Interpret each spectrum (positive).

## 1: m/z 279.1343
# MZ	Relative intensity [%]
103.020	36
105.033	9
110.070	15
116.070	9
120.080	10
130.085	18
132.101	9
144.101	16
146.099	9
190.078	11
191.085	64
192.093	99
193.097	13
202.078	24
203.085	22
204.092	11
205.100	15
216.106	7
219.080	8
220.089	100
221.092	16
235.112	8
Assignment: Tentative formulas, best first: C11H23N2O4S+ 0.42. Fragments with one fitting formula: 116.070 C5H10NO2+. Eluted at 3.8 min.

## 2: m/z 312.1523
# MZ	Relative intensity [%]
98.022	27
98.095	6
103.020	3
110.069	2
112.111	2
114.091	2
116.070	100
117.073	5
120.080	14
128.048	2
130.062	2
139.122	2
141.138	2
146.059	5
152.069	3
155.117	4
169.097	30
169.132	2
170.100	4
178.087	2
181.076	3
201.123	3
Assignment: Ion C14H22N3O5+, likely [M+H]+ of C14H21N3O5; structure open. Class: Carboxylic acids and derivatives. Eluted at 4.2 min.
Fragment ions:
- 98.022 = C4H4NO2+
- 98.095 = C6H12N+
- 116.070 = C5H10NO2+
- 120.080 = C8H10N+
- 146.059 = C9H8NO+
- 169.097 = C8H13N2O2+

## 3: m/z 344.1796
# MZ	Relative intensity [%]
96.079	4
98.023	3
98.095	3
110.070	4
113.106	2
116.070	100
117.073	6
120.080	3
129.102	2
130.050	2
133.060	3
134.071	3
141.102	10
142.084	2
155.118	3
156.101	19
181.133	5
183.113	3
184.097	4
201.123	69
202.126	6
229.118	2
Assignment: Ion C15H26N3O6+, likely [M+H]+ of C15H25N3O6; structure open. Class: Carboxylic acids and derivatives. Eluted at 3.8 min.
Fragment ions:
- 96.079 = C6H10N+
- 110.070 = C5H8N3+
- 116.070 = C5H10NO2+
- 141.102 = C7H13N2O+
- 156.101 = C8H14NO2+
- 181.133 = C10H17N2O+
- 201.123 = C9H17N2O3+
Ranked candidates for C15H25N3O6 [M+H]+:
- Asp-Ile-Pro, CCC(C)C(NC(=O)C(N)CC(=O)O)C(=O)N1CCCC1C(=O)O 28%
- Asp-Leu-Pro, CC(C)CC(NC(=O)C(N)CC(=O)O)C(=O)N1CCCC1C(=O)O 5%
- other 67%

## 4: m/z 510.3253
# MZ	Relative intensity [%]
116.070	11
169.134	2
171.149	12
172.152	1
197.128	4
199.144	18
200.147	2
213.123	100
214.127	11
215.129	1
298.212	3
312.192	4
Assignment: [M+H]+ of C25H43N5O6; probably CC(C)C(N)C(=O)NC(C(=O)NC(C(=O)N1CCCC1C(=O)N1CCCC1C(=O)O)C(C)C)C(C)C or a near isomer. Class: Polypeptides. Eluted at 4.2 min.
Fragment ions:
- 116.070 = C5H10NO2+
- 171.149 = C9H19N2O+
- 199.144 = C10H19N2O2+
- 213.123 = C10H17N2O3+
- 312.192 = C15H26N3O4+
Ranked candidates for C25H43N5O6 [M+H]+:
- CC(C)C(N)C(=O)NC(C(=O)NC(C(=O)N1CCCC1C(=O)N1CCCC1C(=O)O)C(C)C)C(C)C 78%
- other 22%

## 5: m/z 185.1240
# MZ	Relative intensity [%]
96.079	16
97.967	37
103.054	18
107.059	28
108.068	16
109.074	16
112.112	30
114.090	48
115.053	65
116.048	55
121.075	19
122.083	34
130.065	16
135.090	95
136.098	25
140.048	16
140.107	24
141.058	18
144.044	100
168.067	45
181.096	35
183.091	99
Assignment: Fragments with one fitting formula: 112.112 C7H14N+. Eluted at 3.6 min.

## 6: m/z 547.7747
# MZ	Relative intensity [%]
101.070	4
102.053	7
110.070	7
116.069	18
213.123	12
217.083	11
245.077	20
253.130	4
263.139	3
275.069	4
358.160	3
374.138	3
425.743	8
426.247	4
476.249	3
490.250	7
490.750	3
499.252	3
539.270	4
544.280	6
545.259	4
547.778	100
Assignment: Fragments with one fitting formula: 116.069 C5H10NO2+, 102.053 C4H8NO2+, 101.070 C4H9N2O+. Eluted at 4.0 min.

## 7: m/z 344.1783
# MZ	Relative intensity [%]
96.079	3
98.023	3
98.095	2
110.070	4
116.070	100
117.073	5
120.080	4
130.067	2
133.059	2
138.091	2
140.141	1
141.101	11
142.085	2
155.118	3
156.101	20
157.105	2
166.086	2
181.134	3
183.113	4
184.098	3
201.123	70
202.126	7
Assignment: Ion C15H26N3O6+, likely [M+H]+ of C15H25N3O6; structure open. Class: Carboxylic acids and derivatives. Eluted at 3.7 min.
Fragment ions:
- 116.070 = C5H10NO2+
- 120.080 = C8H10N+
- 141.101 = C7H13N2O+
- 156.101 = C8H14NO2+
- 201.123 = C9H17N2O3+
Ranked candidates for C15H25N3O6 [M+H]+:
- Asp-Ile-Pro, CCC(C)C(NC(=O)C(N)CC(=O)O)C(=O)N1CCCC1C(=O)O 28%
- Asp-Leu-Pro, CC(C)CC(NC(=O)C(N)CC(=O)O)C(=O)N1CCCC1C(=O)O 5%
- other 67%

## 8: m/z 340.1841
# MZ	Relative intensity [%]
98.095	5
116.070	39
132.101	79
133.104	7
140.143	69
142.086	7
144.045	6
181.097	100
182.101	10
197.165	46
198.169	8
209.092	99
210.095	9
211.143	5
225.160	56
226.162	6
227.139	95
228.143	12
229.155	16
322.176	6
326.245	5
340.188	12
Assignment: Ion C16H26N3O5+, likely [M+H]+ of C16H25N3O5; structure open. A better scan would help confirm this. Eluted at 4.3 min.
Fragment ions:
- 98.095 = C6H12N+
- 116.070 = C5H10NO2+
- 132.101 = C6H14NO2+
- 140.143 = C9H18N+
- 142.086 = C7H12NO2+
- 144.045 = C9H6NO+
- 181.097 = C9H13N2O2+
- 197.165 = C11H21N2O+
- 209.092 = C10H13N2O3+
- 211.143 = C11H19N2O2+
- 225.160 = C12H21N2O2+
- 227.139 = C11H19N2O3+
- 229.155 = C11H21N2O3+
- 322.176 = C16H24N3O4+
- 340.188 = C16H26N3O5+ (precursor)

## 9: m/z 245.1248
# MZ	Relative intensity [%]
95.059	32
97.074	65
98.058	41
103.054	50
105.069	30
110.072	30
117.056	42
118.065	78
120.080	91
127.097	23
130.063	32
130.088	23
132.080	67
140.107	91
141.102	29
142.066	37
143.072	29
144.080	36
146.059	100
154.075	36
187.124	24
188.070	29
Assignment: Ion C14H17N2O2+, likely [M+H]+ of C14H16N2O2; structure open. A better scan would help confirm this. Eluted at 4.4 min.
Fragment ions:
- 95.059 = C5H7N2+
- 97.074 = C5H9N2+
- 98.058 = C5H8NO+
- 103.054 = C8H7+
- 105.069 = C8H9+
- 118.065 = C8H8N+
- 120.080 = C8H10N+
- 130.063 = C9H8N+
- 132.080 = C9H10N+
- 140.107 = C8H14NO+
- 141.102 = C7H13N2O+
- 142.066 = C10H8N+
- 144.080 = C10H10N+
- 146.059 = C9H8NO+
- 187.124 = C12H15N2+
- 188.070 = C11H10NO2+

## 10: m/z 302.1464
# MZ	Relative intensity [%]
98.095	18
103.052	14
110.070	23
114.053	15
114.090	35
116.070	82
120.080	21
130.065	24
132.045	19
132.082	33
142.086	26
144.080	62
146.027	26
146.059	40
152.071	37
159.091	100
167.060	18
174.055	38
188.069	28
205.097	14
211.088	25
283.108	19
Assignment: Tentatively trp-pro, NC(Cc1c[nH]c2ccccc12)C(=O)N1CCCC1C(=O)O or a related isomer (C16H19N3O3, [M+H]+). A better scan would help confirm this. Eluted at 4.3 min.
Fragment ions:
- 98.095 = C6H12N+
- 110.070 = C5H8N3+
- 114.053 = C5H8NO2+
- 114.090 = C6H12NO+
- 116.070 = C5H10NO2+
- 120.080 = C8H10N+
- 130.065 = C9H8N+
- 132.045 = C8H6NO+
- 132.082 = C9H10N+
- 142.086 = C7H12NO2+
- 144.080 = C10H10N+
- 146.059 = C9H8NO+
- 152.071 = C8H10NO2+
- 159.091 = C10H11N2+
- 167.060 = C11H7N2+
- 174.055 = C10H8NO2+
- 188.069 = C11H10NO2+
- 205.097 = C11H13N2O2+
- 211.088 = C13H11N2O+
Ranked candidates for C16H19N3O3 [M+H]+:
- trp-pro, NC(Cc1c[nH]c2ccccc12)C(=O)N1CCCC1C(=O)O 55%
- other 45%

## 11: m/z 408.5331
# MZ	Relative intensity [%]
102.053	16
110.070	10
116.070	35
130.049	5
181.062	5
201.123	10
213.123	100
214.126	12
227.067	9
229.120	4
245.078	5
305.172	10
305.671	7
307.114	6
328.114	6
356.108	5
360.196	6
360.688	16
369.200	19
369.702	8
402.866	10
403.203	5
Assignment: Fragments with one fitting formula: 116.070 C5H10NO2+, 102.053 C4H8NO2+. Eluted at 4.0 min.

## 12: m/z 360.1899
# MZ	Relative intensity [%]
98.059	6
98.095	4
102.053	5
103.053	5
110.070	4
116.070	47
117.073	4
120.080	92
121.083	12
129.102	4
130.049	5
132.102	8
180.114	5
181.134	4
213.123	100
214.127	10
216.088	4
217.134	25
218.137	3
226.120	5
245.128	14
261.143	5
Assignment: [M+H]+ of C19H25N3O4; probably Phe-Pro-Pro, NC(Cc1ccccc1)C(=O)N1CCCC1C(=O)N1CCCC1C(=O)O or a near isomer. Eluted at 3.8 min.
Fragment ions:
- 98.059 = C5H8NO+
- 98.095 = C6H12N+
- 102.053 = C4H8NO2+
- 103.053 = C8H7+
- 110.070 = C5H8N3+
- 116.070 = C5H10NO2+
- 120.080 = C8H10N+
- 130.049 = C5H8NO3+
- 132.102 = C6H14NO2+
- 181.134 = C10H17N2O+
- 213.123 = C10H17N2O3+
- 217.134 = C13H17N2O+
- 226.120 = C15H16NO+
- 245.128 = C14H17N2O2+
Ranked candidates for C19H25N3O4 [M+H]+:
- Phe-Pro-Pro, NC(Cc1ccccc1)C(=O)N1CCCC1C(=O)N1CCCC1C(=O)O 74%
- other 26%

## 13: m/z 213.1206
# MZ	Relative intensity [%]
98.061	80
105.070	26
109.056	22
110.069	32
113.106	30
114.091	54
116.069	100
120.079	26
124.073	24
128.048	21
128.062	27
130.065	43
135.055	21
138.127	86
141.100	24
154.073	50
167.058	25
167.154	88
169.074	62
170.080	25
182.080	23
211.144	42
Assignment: Neutral losses: CH5N to 182.080. Fragments with one fitting formula: 116.069 C5H10NO2+, 113.106 C6H13N2+. Eluted at 3.5 min.

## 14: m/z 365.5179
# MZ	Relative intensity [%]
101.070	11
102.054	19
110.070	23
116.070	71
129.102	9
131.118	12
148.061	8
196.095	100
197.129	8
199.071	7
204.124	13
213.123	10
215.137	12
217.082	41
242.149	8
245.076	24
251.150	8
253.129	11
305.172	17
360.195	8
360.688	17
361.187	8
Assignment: Fragments with one fitting formula: 116.070 C5H10NO2+, 102.054 C4H8NO2+, 101.070 C4H9N2O+. Eluted at 4.1 min.

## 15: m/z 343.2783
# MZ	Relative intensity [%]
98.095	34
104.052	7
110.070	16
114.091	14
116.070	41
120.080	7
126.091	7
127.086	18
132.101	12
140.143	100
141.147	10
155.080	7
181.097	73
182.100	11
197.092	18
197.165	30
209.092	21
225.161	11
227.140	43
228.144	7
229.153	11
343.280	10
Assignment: Fragments with one fitting formula: 140.143 C9H18N+, 116.070 C5H10NO2+, 98.095 C6H12N+. Eluted at 4.3 min.

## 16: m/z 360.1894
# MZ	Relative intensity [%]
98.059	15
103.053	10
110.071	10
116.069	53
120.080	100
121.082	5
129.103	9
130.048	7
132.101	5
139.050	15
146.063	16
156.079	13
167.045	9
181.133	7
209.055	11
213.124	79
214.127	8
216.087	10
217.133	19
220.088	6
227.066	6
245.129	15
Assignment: [M+H]+ of C19H25N3O4; probably Phe-Pro-Pro, NC(Cc1ccccc1)C(=O)N1CCCC1C(=O)N1CCCC1C(=O)O or a near isomer. Class: Polypeptides. Eluted at 3.7 min.
Fragment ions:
- 98.059 = C5H8NO+
- 103.053 = C8H7+
- 110.071 = C5H8N3+
- 116.069 = C5H10NO2+
- 120.080 = C8H10N+
- 130.048 = C5H8NO3+
- 132.101 = C6H14NO2+
- 139.050 = C6H7N2O2+
- 156.079 = C11H10N+
- 167.045 = C7H7N2O3+
- 181.133 = C10H17N2O+
- 209.055 = C9H9N2O4+
- 217.133 = C13H17N2O+
- 227.066 = C14H11O3+
- 245.129 = C14H17N2O2+
Ranked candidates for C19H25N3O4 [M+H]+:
- Phe-Pro-Pro, NC(Cc1ccccc1)C(=O)N1CCCC1C(=O)N1CCCC1C(=O)O 72%
- other 28%

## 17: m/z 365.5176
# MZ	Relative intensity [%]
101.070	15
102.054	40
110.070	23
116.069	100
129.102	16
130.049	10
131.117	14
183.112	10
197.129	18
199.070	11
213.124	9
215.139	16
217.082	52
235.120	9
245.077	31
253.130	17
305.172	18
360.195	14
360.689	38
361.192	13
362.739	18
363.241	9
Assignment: Fragments with one fitting formula: 116.069 C5H10NO2+, 102.054 C4H8NO2+, 101.070 C4H9N2O+. Eluted at 4.0 min.

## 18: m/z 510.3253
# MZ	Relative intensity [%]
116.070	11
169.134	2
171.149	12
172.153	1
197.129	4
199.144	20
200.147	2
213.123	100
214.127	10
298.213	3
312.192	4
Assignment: [M+H]+ of C25H43N5O6; probably CC(C)C(N)C(=O)NC(C(=O)NC(C(=O)N1CCCC1C(=O)N1CCCC1C(=O)O)C(C)C)C(C)C or a near isomer. Class: Polypeptides. Eluted at 4.1 min.
Fragment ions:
- 116.070 = C5H10NO2+
- 171.149 = C9H19N2O+
- 199.144 = C10H19N2O2+
- 213.123 = C10H17N2O3+
- 312.192 = C15H26N3O4+
Ranked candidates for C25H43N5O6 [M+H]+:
- CC(C)C(N)C(=O)NC(C(=O)NC(C(=O)N1CCCC1C(=O)N1CCCC1C(=O)O)C(C)C)C(C)C 78%
- other 22%

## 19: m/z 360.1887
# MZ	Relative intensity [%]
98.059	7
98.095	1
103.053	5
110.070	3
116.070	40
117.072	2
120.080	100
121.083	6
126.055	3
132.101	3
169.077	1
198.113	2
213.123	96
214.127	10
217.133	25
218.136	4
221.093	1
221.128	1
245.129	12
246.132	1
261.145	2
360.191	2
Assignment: [M+H]+ of C19H25N3O4; probably Phe-Pro-Pro, NC(Cc1ccccc1)C(=O)N1CCCC1C(=O)N1CCCC1C(=O)O or a near isomer. Class: Polypeptides. Eluted at 4.5 min.
Fragment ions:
- 98.059 = C5H8NO+
- 103.053 = C8H7+
- 116.070 = C5H10NO2+
- 120.080 = C8H10N+
- 213.123 = C10H17N2O3+
- 217.133 = C13H17N2O+
- 245.129 = C14H17N2O2+
- 360.191 = C19H26N3O4+ (precursor)
Ranked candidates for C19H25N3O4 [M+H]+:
- Phe-Pro-Pro, NC(Cc1ccccc1)C(=O)N1CCCC1C(=O)N1CCCC1C(=O)O 76%
- other 24%

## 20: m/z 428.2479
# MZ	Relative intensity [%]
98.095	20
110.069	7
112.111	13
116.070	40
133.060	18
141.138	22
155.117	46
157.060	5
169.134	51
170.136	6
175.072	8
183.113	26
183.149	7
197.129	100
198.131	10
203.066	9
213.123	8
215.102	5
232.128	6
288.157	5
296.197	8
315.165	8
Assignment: Ion C19H34N5O6+, likely [M+H]+ of C19H33N5O6; structure open. A better scan would help confirm this. Eluted at 3.7 min.
Fragment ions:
- 98.095 = C6H12N+
- 110.069 = C5H8N3+
- 112.111 = C7H14N+
- 116.070 = C5H10NO2+
- 133.060 = C4H9N2O3+
- 141.138 = C8H17N2+
- 155.117 = C8H15N2O+
- 157.060 = C6H9N2O3+
- 169.134 = C9H17N2O+
- 175.072 = C6H11N2O4+
- 183.113 = C9H15N2O2+
- 183.149 = C10H19N2O+
- 197.129 = C10H17N2O2+
- 203.066 = C7H11N2O5+
- 213.123 = C10H17N2O3+
- 215.102 = C9H15N2O4+
- 232.128 = C9H18N3O4+
- 296.197 = C15H26N3O3+
- 315.165 = C13H23N4O5+

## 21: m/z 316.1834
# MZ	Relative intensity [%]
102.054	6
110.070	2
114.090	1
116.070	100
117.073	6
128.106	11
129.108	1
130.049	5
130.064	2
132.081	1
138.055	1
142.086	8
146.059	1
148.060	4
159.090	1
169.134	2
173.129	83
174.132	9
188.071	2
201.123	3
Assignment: Ion C14H26N3O5+, likely [M+H]+ of C14H25N3O5; structure open. Eluted at 3.6 min.
Fragment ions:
- 102.054 = C4H8NO2+
- 116.070 = C5H10NO2+
- 128.106 = C7H14NO+
- 130.049 = C5H8NO3+
- 142.086 = C7H12NO2+
- 173.129 = C8H17N2O2+
Ranked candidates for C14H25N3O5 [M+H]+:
- Thr-Val-Pro, CC(C)C(NC(=O)C(N)C(C)O)C(=O)N1CCCC1C(=O)O 13%
- Ser-Ile-Pro, CCC(C)C(NC(=O)C(N)CO)C(=O)N1CCCC1C(=O)O 8%
- Ser-Leu-Pro, CC(C)CC(NC(=O)C(N)CO)C(=O)N1CCCC1C(=O)O 4%
- other 75%

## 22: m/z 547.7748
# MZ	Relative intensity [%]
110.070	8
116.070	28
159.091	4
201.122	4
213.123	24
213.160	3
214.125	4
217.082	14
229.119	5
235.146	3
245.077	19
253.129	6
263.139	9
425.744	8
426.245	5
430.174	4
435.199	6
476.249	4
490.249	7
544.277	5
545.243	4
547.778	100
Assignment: Fragments with one fitting formula: 116.070 C5H10NO2+. Eluted at 3.9 min.

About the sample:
Source: Photorhabdus or Xenorhabdus
Instrument: impact
Preparation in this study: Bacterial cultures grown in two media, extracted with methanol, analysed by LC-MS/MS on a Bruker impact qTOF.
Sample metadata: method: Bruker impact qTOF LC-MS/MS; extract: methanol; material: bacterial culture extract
Project: PhotoXeno Thai screen
Repository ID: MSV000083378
